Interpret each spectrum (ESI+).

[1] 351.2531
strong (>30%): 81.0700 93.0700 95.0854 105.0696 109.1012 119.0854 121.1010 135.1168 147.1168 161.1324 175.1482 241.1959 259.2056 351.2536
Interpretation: Likely the lipid MG 18:4 (C21H34O4, [M+H]+). Elutes at 9.3 min.

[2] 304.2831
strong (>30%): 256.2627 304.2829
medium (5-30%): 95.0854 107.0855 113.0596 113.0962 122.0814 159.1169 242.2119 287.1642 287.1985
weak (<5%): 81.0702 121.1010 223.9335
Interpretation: Tentative composition C17H38NO3+. A better scan would help confirm this. Elutes at 9.3 min.

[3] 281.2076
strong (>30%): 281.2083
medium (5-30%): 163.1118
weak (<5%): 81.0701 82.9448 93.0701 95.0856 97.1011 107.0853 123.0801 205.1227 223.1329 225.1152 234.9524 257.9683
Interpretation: Tentative composition C15H30NaO3+. Another ion of the same compound would help confirm this. Elutes at 9.4 min.

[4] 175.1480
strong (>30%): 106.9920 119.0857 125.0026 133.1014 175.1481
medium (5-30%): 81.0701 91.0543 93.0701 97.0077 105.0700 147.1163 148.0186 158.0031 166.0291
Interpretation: Precursor loses C2H4 to 147.1163, C3H6 to 133.1014, C4H8 to 119.0857. The ion is C13H19+. Elutes at 9.4 min.

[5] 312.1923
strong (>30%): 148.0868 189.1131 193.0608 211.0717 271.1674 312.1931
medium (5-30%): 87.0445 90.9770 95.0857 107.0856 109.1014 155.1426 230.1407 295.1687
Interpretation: Tentative composition C15H26N3O4+. Elutes at 9.4 min.
Structure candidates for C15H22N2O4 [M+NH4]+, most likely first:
  Cc1ccc(NC(=O)OC(C)C)cc1NC(=O)OC(C)C, p=0.38
  something else, p=0.62

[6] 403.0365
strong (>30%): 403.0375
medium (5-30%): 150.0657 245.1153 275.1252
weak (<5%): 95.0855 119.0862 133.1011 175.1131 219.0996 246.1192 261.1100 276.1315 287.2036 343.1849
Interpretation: Low-mass fragments fit 133.1011 C10H13+, 119.0862 C9H11+, 95.0855 C7H11+. No confident formula. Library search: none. Elutes at 9.4 min.

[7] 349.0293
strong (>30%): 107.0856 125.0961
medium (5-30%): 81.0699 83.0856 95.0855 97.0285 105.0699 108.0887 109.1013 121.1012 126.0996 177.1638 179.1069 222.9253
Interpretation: Low-mass fragments fit 121.1012 C9H13+, 107.0856 C8H11+, 95.0855 C7H11+, 83.0856 C6H11+, 81.0699 C6H9+. No confident formula. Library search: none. Elutes at 9.4 min.

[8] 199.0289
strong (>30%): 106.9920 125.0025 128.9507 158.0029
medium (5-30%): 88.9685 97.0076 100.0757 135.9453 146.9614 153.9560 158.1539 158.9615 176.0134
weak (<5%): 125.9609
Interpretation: Likely iron adduct ion: FeC7H13NO2+. A better scan would help confirm this. Elutes at 9.4 min.

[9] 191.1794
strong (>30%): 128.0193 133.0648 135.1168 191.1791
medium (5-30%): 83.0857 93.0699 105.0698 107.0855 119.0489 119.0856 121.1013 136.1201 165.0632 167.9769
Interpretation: Precursor loses C4H8 to 135.1168. Tentative composition C14H23+. Elutes at 9.4 min.

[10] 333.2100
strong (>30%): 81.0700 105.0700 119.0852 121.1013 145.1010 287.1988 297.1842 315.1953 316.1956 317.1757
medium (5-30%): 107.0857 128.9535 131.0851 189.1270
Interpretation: Low-mass fragments fit 145.1010 C11H13+, 121.1013 C9H13+, 119.0852 C9H11+, 105.0700 C8H9+, 81.0700 C6H9+. No confident formula. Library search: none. Elutes at 9.4 min.

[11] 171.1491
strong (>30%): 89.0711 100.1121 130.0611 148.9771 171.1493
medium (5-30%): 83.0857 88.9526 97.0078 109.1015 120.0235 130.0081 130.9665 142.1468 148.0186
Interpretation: Ion C9H19N2O+, likely [M+H]+ of C9H18N2O; structure open. Elutes at 9.4 min.

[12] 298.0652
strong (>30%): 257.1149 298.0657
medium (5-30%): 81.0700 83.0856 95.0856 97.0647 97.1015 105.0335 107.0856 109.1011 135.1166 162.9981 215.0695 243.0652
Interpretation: Low-mass fragments fit 97.1015 C7H13+, 95.0856 C7H11+, 83.0856 C6H11+, 81.0700 C6H9+. No confident formula. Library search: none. Elutes at 9.4 min.

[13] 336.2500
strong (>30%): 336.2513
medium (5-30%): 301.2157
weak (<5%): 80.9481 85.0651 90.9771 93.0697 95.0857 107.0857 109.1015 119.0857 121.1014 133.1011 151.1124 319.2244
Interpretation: Precursor loses NH3 to 319.2244. Low-mass fragments fit 133.1011 C10H13+, 119.0857 C9H11+, 107.0857 C8H11+, 95.0857 C7H11+, 93.0697 C7H9+. No confident formula. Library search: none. Elutes at 9.5 min.

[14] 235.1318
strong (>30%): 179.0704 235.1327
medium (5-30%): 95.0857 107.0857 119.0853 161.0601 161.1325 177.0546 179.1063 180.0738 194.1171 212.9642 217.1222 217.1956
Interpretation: Precursor loses H2O to 217.1222, C4H8 to 179.0704, C2H2O3 to 161.1325. Tentative composition C14H19O3+. Elutes at 9.5 min.

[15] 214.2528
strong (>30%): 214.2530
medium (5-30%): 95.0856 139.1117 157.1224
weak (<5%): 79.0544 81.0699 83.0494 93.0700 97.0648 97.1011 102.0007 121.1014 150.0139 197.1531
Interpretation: Tentative composition C14H32N+. A better scan would help confirm this. Elutes at 9.5 min.

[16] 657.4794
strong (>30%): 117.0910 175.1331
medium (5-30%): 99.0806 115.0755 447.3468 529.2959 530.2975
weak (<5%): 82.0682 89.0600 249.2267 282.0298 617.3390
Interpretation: [M+H]+ of C33H68O12, probably PPG (11), CC(O)COC(C)COC(C)COC(C)COC(C)COC(C)COC(C)COC(C)COC(C)COC(C)COC(C)CO. Likely class: Organooxygen compounds. Elutes at 9.5 min.
Structure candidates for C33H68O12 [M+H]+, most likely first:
  PPG (11), CC(O)COC(C)COC(C)COC(C)COC(C)COC(C)COC(C)COC(C)COC(C)COC(C)COC(C)CO, p=0.85
  something else, p=0.15

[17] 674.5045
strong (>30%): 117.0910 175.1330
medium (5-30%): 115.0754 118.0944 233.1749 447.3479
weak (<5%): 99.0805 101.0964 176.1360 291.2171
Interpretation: [M+NH4]+ of C33H68O12, probably PPG (11), CC(O)COC(C)COC(C)COC(C)COC(C)COC(C)COC(C)COC(C)COC(C)COC(C)COC(C)CO. Elutes at 9.5 min.
Structure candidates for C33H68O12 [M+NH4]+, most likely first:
  PPG (11), CC(O)COC(C)COC(C)COC(C)COC(C)COC(C)COC(C)COC(C)COC(C)COC(C)COC(C)CO, p=0.71
  something else, p=0.29

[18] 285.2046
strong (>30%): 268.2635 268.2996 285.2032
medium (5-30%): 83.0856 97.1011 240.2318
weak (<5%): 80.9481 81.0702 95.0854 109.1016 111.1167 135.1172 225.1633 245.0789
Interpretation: Low-mass fragments fit 97.1011 C7H13+, 83.0856 C6H11+. No confident formula. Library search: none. Elutes at 9.5 min.

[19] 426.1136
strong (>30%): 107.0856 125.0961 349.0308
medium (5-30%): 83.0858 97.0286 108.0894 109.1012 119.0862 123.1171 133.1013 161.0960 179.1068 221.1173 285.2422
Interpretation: Low-mass fragments fit 133.1013 C10H13+, 123.1171 C9H15+, 109.1012 C8H13+, 107.0856 C8H11+, 83.0858 C6H11+. Formula candidates: C17H20N3O10+ 0.21. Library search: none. Elutes at 9.5 min.

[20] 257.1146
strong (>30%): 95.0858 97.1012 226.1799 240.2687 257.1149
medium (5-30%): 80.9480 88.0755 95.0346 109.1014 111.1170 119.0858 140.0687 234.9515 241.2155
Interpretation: Tentative composition C14H18NaO3+. Another ion of the same compound would help confirm this. Elutes at 9.5 min.

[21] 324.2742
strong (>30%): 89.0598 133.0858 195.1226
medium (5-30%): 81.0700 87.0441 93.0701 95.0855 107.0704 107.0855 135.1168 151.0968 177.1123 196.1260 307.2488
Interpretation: Precursor loses NH3 to 307.2488. [M+NH4]+ of C16H34O5, probably CCCCCCCCOCCOCCOCCOCCO. Elutes at 9.5 min.
Structure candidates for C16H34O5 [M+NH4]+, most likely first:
  CCCCCCCCOCCOCCOCCOCCO, p=0.70
  something else, p=0.30

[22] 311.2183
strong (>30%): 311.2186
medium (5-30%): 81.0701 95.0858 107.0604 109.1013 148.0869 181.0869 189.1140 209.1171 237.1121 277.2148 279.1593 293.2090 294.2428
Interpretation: Precursor loses H2O to 293.2090. Low-mass fragments fit 109.1013 C8H13+, 107.0604 C6H7N2+, 95.0858 C7H11+, 81.0701 C6H9+. No confident formula. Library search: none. Elutes at 9.5 min.

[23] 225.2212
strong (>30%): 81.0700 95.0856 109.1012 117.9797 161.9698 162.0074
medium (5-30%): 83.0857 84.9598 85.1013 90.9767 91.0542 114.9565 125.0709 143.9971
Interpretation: Tentative composition C15H29O+. This spectrum alone may not be enough to confirm it. Elutes at 9.5 min.

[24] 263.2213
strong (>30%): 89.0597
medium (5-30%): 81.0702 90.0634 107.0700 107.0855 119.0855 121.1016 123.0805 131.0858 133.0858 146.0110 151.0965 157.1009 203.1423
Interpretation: [M+H]+ of C14H30O4, probably 2-[2-(2-octoxyethoxy)ethoxy]ethanol, CCCCCCCCOCCOCCOCCO. Likely class: Organooxygen compounds. Elutes at 9.5 min.
Structure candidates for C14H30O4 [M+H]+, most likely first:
  2-[2-(2-octoxyethoxy)ethoxy]ethanol, CCCCCCCCOCCOCCOCCO, p=0.74
  2-[2-[2-(2-ethylhexoxy)ethoxy]ethoxy]ethanol, CCCCC(CC)COCCOCCOCCO, p=0.03
  something else, p=0.23

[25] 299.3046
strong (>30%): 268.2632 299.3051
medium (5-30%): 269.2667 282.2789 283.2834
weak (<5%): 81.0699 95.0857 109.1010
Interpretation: Precursor loses NH3 to 282.2789, CH5N to 268.2632. Tentatively N-[3-(methylamino)propyl]tetradecanamide, CCCCCCCCCCCCCC(=O)NCCCNC or a related isomer (C18H38N2O, [M+H]+). Elutes at 9.6 min.
Structure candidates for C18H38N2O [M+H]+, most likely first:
  N-[3-(methylamino)propyl]tetradecanamide, CCCCCCCCCCCCCC(=O)NCCCNC, p=0.50
  something else, p=0.50

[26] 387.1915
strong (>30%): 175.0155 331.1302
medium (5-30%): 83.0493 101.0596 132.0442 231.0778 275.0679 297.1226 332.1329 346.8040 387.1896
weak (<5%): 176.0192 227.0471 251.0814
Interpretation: Precursor loses C4H8 to 331.1302. Tentative composition C19H32O6P+. Elutes at 9.6 min.
Structure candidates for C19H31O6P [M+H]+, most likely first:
  CC(C)(C)c1ccc(OP2(=O)OCC(CO)(CO)CO2)c(C(C)(C)C)c1 (in silico), p=0.18
  something else, p=0.82

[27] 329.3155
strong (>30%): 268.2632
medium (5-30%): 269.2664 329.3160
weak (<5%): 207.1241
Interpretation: [M+H]+ of C19H40N2O2; probably N,N-dimethyl-3-(tetradecanoylamino)propan-1-amine oxide, CCCCCCCCCCCCCC(=O)NCCC[N+](C)(C)[O-] or a near isomer. Elutes at 9.6 min.
Structure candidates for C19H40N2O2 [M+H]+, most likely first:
  N,N-dimethyl-3-(tetradecanoylamino)propan-1-amine oxide, CCCCCCCCCCCCCC(=O)NCCC[N+](C)(C)[O-], p=0.71
  something else, p=0.29

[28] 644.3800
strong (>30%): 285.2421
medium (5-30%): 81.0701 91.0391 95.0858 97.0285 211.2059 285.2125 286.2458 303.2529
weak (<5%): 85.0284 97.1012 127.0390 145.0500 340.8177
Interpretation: Tentative composition C29H58NO14+. Elutes at 9.6 min.

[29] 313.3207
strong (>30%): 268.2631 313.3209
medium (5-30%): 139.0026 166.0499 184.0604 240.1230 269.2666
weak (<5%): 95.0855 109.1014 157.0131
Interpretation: Precursor loses C2H7N to 268.2631. Ion C19H41N2O+, likely [M+H]+ of C19H40N2O; structure open. Elutes at 9.6 min.
Structure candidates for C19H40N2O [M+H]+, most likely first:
  N-[3-(dimethylamino)propyl]tetradecanamide, CCCCCCCCCCCCCC(=O)NCCCN(C)C, p=0.30
  something else, p=0.70

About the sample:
Source given for the study: environmental samples
Acquired on: Q Exactive
Preparation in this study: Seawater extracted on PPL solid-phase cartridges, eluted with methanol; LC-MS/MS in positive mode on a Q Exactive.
Sample metadata: material: seawater dissolved organic matter; extract: PPL solid-phase extraction; method: positive mode
Dataset: Marine DOM Hawaii K-Bay Survey
